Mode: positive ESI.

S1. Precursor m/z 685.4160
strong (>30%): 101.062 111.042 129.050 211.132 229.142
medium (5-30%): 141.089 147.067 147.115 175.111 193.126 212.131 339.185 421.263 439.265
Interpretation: Tentative composition C36H61O12+. Another ion of the same compound would help confirm this. Much of the strong signal is not assigned to this ion. Retention time: 7.2 min.

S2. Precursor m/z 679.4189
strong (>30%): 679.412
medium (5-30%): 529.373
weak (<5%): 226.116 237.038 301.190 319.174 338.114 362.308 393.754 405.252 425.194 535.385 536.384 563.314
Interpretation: Tentative composition C39H60NaO8+. Another ion of the same compound would help confirm this. Retention time: 7.5 min.

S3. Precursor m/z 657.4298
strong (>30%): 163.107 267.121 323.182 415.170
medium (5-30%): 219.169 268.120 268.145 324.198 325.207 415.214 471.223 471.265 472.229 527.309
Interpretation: Tentative composition C39H61O8+. This scan alone may not settle the call. Retention time: 7.5 min.

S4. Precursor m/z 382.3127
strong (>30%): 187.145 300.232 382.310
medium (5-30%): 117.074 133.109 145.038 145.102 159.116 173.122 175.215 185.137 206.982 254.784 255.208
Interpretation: The ion is C26H40NO+. This scan alone may not settle the call. Retention time: 7.5 min.

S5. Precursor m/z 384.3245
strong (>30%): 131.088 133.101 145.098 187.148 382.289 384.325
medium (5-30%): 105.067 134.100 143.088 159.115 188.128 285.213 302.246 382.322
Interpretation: Tentative composition C26H42NO+. Much of the strong signal is not assigned to this ion. Retention time: 7.6 min.

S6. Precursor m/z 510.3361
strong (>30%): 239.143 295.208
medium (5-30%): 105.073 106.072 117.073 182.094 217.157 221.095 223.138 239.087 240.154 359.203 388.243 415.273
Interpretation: Ion C35H44NO2+, likely [M+NH4]+ of C35H40O2; structure open. This scan alone may not settle the call. Estimated probability 0.70. Retention time: 7.6 min.
Annotated peaks: 221.095 = C16H13O+ | 239.087 = C19H11+ | 239.143 = C17H19O+ | 295.208 = C21H27O+ | 359.203 = C25H27O2+

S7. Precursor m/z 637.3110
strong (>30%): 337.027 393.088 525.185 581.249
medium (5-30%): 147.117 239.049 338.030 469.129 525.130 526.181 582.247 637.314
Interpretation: Losses from the precursor: C4H8 to 581.249. Low-mass fragments fit 147.117 C11H15+. Formula: undetermined. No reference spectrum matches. Retention time: 7.6 min.

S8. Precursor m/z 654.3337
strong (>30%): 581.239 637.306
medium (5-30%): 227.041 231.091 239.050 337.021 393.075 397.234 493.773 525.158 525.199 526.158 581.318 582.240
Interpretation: Tentative composition C33H54NO8P2+. This spectrum alone may not be enough to confirm it. Estimated probability 0.53. Retention time: 7.6 min.
Structure candidates for C33H50O8P2 [M+NH4]+, most likely first: 25% CC(C)(C)c1ccc(OP2(=O)OCC3(CO2)COP(=O)(Oc2ccc(C(C)(C)C)cc2C(C)(C)C)OC3)c(C(C)(C)C)c1 | 75% none of these
Annotated peaks: 581.239 = C29H43O8P2+ | 581.318 = C31H51O6P2+ | 637.306 = C33H51O8P2+

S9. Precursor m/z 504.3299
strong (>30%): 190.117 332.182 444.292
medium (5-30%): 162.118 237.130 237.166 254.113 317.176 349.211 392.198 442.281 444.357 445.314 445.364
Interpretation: The ion is C27H47NNaO6+. This scan alone may not settle the call. Much of the strong signal is not assigned to this ion. Retention time: 7.6 min.

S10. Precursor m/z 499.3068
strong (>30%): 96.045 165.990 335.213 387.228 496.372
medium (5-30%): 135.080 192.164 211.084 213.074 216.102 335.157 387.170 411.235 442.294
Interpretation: Low-mass fragments fit 96.045 C5H6NO+. Formula: undetermined. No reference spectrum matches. Retention time: 7.7 min.

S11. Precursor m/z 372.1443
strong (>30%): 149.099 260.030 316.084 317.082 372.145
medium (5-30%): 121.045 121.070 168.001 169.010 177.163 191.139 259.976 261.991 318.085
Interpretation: Ion C21H26NOS2+, likely [M+H]+ of C21H25NOS2; structure open. Class: Benzothiazoles. This scan alone may not settle the call. Estimated probability 0.89. Retention time: 7.8 min.
Structure candidates for C21H25NOS2 [M+H]+, most likely first: 8% CC(C)(C)c1cc(Sc2nc3ccccc3s2)cc(C(C)(C)C)c1O (in silico) | 4% CC(C)(C)c1cc(Sc2nc3ccccc3s2)c(O)c(C(C)(C)C)c1 (in silico) | 88% none of these
Annotated peaks: 149.099 = C7H17OS+ | 177.163 = C13H21+ | 316.084 = C17H18NOS2+ | 372.145 = C21H26NOS2+ (precursor)

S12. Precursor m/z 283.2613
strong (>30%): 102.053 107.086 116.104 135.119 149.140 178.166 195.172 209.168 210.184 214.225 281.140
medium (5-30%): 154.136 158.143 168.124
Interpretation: The ion is C18H35O2+. This scan alone may not settle the call. Much of the strong signal is not assigned to this ion. Retention time: 7.8 min.

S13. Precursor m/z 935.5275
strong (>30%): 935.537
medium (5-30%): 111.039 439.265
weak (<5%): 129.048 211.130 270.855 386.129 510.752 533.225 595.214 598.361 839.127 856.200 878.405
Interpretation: Tentative composition C48H80NaO16+. Another ion of the same compound would help confirm this. Retention time: 7.9 min.

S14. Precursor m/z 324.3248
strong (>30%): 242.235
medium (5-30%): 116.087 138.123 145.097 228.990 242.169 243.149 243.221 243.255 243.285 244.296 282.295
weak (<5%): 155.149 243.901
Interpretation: The ion is C21H42NO+. This scan alone may not settle the call. Much of the strong signal is not assigned to this ion. Retention time: 8.0 min.

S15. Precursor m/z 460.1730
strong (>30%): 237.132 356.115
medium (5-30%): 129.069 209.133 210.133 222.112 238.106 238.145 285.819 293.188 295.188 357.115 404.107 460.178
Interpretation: Formula candidates: C20H31NO9P+ (score 0.15, explains 88%). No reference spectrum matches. Retention time: 8.0 min.

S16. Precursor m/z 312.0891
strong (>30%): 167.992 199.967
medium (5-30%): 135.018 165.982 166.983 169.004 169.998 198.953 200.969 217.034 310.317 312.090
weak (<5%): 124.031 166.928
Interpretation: Tentative composition C15H22NS3+. This scan alone may not settle the call. Retention time: 8.1 min.

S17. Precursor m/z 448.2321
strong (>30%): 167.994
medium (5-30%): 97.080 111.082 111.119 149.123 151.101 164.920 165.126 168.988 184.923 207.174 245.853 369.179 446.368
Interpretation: Ion C25H38NO2S2+, likely [M+H]+ of C25H37NO2S2; structure open. This scan alone may not settle the call. Estimated probability 0.73. Retention time: 8.2 min.
Structure candidates for C25H37NO2S2 [M+H]+, most likely first: 14% CCCCCCC(O)CC=CCCCCCCCC(=O)Sc1nc2ccccc2s1 (in silico) | 86% none of these
Annotated peaks: 167.994 = C7H6NS2+ | 207.174 = C14H23O+

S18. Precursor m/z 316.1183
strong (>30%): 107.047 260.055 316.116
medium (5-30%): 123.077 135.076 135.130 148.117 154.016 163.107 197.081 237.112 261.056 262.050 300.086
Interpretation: Losses from the precursor: C4H8 to 260.055. Low-mass fragments fit 163.107 C6H15N2O3+. Formula: undetermined. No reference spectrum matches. Retention time: 8.2 min.

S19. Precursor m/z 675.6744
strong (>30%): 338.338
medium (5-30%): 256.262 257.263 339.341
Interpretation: Tentative composition C44H87N2O2+. Another ion of the same compound would help confirm this. Much of the strong signal is not assigned to this ion. Retention time: 8.3 min.

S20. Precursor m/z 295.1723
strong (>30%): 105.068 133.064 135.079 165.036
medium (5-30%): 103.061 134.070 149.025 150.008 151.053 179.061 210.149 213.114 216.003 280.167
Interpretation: Tentative composition C17H27O2S+. This scan alone may not settle the call. Much of the strong signal is not assigned to this ion. Retention time: 8.3 min.

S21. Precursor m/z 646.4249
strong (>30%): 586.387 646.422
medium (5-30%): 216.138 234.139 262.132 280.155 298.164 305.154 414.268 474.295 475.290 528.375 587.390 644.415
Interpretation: Tentative composition C35H61NNaO8+. This scan alone may not settle the call. Estimated probability 0.75. Retention time: 8.3 min.
Annotated peaks: 280.155 = C15H22NO4+ | 305.154 = C21H21O2+ | 646.422 = C35H61NNaO8+ (precursor)

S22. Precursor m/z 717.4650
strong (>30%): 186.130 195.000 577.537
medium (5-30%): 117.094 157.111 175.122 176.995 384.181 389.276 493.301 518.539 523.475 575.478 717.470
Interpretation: Tentative composition C36H71NaO10P+. Retention time: 8.4 min.

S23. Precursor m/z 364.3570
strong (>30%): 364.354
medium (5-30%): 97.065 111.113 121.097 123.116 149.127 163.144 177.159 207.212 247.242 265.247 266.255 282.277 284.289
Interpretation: Tentative composition C24H46NO+. Retention time: 8.4 min.

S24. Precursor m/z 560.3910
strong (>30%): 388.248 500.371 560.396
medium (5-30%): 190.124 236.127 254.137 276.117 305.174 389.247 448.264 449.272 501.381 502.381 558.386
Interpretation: Ion C31H55NNaO6+, likely [M+Na]+ of C31H55NO6; structure open. Estimated probability 0.79. Retention time: 8.4 min.
Annotated peaks: 190.124 = C12H16NO+ | 388.248 = C21H35NNaO4+ | 448.264 = C23H39NNaO6+ | 500.371 = C29H51NNaO4+ | 560.396 = C31H55NNaO6+ (precursor)

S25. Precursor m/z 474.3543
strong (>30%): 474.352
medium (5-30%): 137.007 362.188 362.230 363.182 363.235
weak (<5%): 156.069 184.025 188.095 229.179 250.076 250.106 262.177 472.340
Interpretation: Tentative composition C27H49NNaO4+. Another ion of the same compound would help confirm this. Estimated probability 0.80. Retention time: 8.4 min.
Annotated peaks: 229.179 = C13H25O3+ | 262.177 = C14H25NNaO2+ | 362.230 = C19H33NNaO4+ | 474.352 = C27H49NNaO4+ (precursor)

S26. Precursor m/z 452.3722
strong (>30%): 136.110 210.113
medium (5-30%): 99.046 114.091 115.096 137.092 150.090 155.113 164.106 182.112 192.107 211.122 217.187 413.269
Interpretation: Tentative composition C27H50NO4+. Much of the strong signal is not assigned to this ion. Retention time: 8.4 min.

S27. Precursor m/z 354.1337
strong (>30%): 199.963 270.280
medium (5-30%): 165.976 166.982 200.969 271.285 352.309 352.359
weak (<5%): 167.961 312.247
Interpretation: Tentative composition C18H28NS3+. Much of the strong signal is not assigned to this ion. Retention time: 8.5 min.

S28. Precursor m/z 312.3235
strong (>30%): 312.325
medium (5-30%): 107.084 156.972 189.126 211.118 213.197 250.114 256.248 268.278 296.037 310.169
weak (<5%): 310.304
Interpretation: Tentative composition C20H42NO+. This scan alone may not settle the call. Retention time: 8.5 min.

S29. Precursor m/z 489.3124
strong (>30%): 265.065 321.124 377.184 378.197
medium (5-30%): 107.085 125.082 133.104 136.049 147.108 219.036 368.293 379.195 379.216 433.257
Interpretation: Tentative composition C29H46O4P+. Retention time: 8.6 min.

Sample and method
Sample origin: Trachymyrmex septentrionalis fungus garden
Mass spectrometer: maXis
Study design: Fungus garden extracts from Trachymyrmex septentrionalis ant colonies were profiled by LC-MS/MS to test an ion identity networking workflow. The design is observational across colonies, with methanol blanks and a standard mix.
Latitude and longitude as deposited: 34.92 N, 79.35 W
Material: fungus garden
Method: reverse phase C18, ESI positive, maXis Q-TOF
Extract: dichloromethane-methanol 2:1
Title: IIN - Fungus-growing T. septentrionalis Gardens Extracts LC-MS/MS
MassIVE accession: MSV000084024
